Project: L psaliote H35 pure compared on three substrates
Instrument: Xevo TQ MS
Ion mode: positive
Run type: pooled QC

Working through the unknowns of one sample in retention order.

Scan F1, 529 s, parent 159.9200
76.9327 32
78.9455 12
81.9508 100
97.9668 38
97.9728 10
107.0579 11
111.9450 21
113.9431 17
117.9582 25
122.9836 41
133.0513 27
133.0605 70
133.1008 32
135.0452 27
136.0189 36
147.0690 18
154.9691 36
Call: No formula scored well. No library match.

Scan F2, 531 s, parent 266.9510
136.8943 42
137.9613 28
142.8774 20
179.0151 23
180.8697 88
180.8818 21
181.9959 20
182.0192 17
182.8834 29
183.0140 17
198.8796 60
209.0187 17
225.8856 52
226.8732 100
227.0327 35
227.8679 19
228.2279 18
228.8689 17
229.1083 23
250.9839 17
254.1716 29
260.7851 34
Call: Likely inorganic or metal-containing ion. (p = 0.65)

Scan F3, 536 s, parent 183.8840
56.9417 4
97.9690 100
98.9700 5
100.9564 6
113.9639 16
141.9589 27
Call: Likely inorganic or metal-containing ion. (p = 0.80)

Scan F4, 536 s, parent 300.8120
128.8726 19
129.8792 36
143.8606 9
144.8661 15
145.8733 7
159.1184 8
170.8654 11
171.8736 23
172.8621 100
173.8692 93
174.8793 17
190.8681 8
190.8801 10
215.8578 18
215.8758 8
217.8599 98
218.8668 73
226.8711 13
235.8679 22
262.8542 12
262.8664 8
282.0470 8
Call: Likely inorganic or metal-containing ion. (p = 0.80)

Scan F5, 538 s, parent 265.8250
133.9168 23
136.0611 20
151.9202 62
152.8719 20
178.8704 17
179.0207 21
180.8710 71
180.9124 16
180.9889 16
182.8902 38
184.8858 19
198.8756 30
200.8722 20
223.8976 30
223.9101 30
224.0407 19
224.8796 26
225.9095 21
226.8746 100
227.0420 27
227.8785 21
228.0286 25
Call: Likely inorganic or metal-containing ion. (p = 0.65)
